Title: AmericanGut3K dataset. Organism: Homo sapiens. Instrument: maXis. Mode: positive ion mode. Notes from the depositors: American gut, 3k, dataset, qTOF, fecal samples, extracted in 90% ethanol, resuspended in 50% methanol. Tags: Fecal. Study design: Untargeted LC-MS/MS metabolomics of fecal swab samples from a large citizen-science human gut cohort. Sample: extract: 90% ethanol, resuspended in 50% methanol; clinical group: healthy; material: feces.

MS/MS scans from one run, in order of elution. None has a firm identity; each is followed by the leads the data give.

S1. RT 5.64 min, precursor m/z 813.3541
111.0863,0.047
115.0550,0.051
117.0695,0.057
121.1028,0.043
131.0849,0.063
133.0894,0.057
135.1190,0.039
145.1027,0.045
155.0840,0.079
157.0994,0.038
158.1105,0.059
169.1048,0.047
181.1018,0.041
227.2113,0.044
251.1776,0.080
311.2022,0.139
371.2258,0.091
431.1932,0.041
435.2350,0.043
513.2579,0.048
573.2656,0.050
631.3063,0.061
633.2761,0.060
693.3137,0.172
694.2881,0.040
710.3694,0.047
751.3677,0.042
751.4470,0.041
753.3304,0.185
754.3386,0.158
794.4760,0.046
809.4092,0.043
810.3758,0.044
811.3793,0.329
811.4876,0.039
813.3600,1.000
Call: Mass differences fit C2H4O2 to 753.3304. By mass alone: 131.0849 C10H11+, 117.0695 C9H9+, 115.0550 C9H7+. Formula: undetermined. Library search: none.

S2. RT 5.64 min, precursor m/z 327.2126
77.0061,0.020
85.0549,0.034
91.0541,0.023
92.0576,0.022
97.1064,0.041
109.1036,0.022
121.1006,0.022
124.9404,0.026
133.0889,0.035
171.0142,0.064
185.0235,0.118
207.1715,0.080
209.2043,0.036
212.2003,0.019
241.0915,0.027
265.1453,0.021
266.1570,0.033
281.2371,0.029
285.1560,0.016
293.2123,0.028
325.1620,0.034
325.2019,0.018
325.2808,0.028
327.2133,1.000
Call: Best ion formula, uncertain: C16H32NaO5+. Another ion of the same compound would help confirm this.

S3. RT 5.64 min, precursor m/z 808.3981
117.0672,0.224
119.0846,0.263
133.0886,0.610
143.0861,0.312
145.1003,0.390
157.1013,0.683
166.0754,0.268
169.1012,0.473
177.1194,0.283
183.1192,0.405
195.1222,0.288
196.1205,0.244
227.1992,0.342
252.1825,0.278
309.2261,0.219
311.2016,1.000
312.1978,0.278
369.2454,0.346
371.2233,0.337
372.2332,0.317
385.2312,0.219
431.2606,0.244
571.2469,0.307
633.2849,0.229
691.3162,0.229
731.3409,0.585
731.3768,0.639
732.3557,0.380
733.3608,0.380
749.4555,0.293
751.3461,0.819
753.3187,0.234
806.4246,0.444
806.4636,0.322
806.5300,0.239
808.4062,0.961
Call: By mass alone: 169.1012 C13H13+, 157.1013 C12H13+, 145.1003 C11H13+, 143.0861 C11H11+, 119.0846 C9H11+. Formula: undetermined. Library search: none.

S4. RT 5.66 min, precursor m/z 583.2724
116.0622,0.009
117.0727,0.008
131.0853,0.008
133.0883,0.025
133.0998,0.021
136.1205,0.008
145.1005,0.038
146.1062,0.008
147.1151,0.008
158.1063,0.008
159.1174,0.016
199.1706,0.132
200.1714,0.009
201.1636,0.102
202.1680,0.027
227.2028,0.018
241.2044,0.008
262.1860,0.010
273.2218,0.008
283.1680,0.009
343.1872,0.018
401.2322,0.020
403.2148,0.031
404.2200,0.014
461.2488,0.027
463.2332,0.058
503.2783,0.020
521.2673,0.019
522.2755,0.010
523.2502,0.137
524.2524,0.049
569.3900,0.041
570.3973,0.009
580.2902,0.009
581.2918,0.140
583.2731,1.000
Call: Mass differences fit C2H4O2 to 523.2502. Fragments: 463.2332 C25H35O8+, 201.1636 C15H21+. Best ion formula, uncertain: C27H44NaO12+.

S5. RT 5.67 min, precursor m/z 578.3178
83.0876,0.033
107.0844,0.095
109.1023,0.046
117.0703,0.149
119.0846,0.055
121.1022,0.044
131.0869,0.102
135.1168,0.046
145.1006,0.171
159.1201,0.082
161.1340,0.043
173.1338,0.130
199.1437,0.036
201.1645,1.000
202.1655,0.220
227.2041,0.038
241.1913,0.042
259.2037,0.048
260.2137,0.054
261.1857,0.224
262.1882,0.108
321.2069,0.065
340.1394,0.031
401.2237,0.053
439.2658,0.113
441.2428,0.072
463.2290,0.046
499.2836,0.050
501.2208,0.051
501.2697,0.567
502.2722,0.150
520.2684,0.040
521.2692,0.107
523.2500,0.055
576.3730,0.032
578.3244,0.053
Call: Assigned ions: 501.2697 C25H41O10+, 261.1857 C17H25O2+, 201.1645 C15H21+, 145.1006 C11H13+. Best ion formula, uncertain: C27H48NO12+.

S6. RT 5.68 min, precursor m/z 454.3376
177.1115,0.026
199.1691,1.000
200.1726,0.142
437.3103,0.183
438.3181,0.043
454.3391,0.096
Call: Mass differences fit NH3 to 437.3103. Assigned ions: 437.3103 C22H45O8+, 199.1691 C12H23O2+. [M+NH4]+ of C22H44O8, probably CCCCCCCCCC(=O)OCCOCCOCCOCCOCCOCCO. Likely class: Fatty Acyls.
Candidates for C22H44O8 [M+NH4]+, with the chance of each: CCCCCCCCCC(=O)OCCOCCOCCOCCOCCOCCO, p=77%; not listed, p=23%

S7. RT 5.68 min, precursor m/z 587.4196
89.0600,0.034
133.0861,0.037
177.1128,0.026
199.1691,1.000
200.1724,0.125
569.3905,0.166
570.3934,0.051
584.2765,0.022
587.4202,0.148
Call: Formula candidates: C30H59N4O5S+ (score 0.12, explains 66%). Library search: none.

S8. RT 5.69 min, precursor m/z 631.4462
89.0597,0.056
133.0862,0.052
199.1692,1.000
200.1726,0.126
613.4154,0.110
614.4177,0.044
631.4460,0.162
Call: By mass alone: 89.0597 C4H9O2+. Formula candidates: C35H59N4O6+ (score 0.11, explains 75%). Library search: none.

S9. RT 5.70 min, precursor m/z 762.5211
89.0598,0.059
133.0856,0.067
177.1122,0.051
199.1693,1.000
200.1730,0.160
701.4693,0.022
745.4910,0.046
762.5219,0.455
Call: Assigned ions: 199.1693 C12H23O2+, 89.0598 C4H9O2+. [M+NH4]+ of C36H72O15, probably CCCCCCCCCC(=O)OCCOCCOCCOCCOCCOCCOCCOCCOCCOCCOCCOCCOCCO. Likely class: Fatty Acyls.
Candidates for C36H72O15 [M+NH4]+, with the chance of each: CCCCCCCCCC(=O)OCCOCCOCCOCCOCCOCCOCCOCCOCCOCCOCCOCCOCCO, p=73%; not listed, p=27%

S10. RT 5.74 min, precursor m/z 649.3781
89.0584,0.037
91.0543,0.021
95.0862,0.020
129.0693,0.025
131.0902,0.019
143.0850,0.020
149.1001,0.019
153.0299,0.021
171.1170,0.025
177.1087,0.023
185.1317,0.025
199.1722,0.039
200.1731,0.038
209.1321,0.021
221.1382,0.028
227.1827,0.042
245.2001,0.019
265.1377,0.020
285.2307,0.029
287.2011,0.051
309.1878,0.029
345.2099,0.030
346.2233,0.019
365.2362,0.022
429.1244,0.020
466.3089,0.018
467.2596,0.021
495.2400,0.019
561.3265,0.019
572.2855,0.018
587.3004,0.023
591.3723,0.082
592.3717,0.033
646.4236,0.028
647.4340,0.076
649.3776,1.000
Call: Ion formula C32H57O13+; adduct and structure open. This scan alone may not settle the call.

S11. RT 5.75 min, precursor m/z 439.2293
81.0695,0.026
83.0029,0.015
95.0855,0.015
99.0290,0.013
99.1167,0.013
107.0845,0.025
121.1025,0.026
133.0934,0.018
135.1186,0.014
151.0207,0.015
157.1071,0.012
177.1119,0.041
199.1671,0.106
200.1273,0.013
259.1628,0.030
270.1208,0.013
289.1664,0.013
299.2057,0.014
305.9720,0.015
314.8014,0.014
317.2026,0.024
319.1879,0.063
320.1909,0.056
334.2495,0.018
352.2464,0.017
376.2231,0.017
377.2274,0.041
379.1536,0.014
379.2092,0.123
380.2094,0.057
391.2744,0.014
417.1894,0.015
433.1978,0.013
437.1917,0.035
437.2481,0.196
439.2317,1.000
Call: Mass differences fit C2H4O2 to 379.2092. Ion formula C21H36NaO8+; adduct and structure open. This scan alone may not settle the call.

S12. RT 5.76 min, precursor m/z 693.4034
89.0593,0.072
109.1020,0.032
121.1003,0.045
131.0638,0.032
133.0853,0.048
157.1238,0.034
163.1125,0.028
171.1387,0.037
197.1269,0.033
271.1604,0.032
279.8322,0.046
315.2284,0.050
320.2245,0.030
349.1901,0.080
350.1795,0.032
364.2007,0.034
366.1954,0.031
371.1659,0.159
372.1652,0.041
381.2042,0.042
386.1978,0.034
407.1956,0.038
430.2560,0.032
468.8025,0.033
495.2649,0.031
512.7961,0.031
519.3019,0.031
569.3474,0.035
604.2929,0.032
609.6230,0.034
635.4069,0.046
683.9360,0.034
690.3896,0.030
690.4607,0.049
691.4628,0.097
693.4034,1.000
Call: Best ion formula, uncertain: C32H62NaO14+. Another ion of the same compound would help confirm this.

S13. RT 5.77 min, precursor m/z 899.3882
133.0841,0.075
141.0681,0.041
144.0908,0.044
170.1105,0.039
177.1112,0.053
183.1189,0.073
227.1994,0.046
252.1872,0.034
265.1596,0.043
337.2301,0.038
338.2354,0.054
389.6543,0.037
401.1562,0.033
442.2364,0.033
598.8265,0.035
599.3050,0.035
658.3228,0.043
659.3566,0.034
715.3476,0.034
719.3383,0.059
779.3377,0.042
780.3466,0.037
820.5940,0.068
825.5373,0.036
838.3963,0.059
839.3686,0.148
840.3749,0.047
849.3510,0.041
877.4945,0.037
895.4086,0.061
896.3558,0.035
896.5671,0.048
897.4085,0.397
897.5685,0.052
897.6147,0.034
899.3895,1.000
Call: Mass differences fit C2H4O2 to 839.3686. Best ion formula, uncertain: C41H64NaO20+. This scan alone may not settle the call.

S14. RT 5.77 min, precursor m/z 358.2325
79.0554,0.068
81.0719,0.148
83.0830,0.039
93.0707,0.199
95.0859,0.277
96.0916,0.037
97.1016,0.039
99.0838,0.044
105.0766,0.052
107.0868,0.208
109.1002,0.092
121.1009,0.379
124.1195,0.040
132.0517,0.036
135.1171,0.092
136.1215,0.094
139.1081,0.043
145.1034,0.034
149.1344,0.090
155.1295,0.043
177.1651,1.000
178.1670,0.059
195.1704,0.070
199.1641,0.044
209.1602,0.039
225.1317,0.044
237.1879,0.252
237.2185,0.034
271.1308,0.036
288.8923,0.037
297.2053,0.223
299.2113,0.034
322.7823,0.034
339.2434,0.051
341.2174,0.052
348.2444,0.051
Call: By mass alone: 135.1171 C10H15+, 121.1009 C9H13+, 109.1002 C8H13+, 95.0859 C7H11+, 93.0707 C7H9+. Formula: undetermined. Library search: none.

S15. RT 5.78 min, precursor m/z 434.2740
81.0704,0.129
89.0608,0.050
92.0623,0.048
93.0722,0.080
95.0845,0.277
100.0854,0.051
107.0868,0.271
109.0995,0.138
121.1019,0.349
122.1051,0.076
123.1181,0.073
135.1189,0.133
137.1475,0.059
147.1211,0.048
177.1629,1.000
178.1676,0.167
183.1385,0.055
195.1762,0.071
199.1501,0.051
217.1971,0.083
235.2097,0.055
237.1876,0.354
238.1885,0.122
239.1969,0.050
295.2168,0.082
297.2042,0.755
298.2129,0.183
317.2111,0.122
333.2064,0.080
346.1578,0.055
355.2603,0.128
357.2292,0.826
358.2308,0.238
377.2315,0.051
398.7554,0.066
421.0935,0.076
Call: Ion C21H40NO8+, likely [M+NH4]+ of C21H36O8; structure open. This scan alone may not settle the call.
Candidates for C21H36O8 [M+NH4]+, with the chance of each: [7-acetyloxy-4,4-bis(3-acetyloxypropyl)heptyl] acetate, CC(=O)OCCCC(CCCOC(C)=O)(CCCOC(C)=O)CCCOC(C)=O, p=18%; [(2S,3S,4R)-2,3,4-triacetyloxytridecyl] acetate, CCCCCCCCCC(OC(C)=O)C(OC(C)=O)C(COC(C)=O)OC(C)=O, p=3%; not listed, p=79%

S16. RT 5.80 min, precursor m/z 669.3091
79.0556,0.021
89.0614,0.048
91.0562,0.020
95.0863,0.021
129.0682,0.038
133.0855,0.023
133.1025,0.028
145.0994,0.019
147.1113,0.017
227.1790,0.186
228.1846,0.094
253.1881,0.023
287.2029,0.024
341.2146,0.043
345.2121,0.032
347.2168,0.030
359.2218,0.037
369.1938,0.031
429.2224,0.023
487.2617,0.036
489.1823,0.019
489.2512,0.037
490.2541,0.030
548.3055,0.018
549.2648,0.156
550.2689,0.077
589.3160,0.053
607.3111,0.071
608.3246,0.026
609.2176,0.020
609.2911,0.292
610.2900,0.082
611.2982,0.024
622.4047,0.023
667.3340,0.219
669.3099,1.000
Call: Best ion formula, uncertain: C31H50NaO14+.
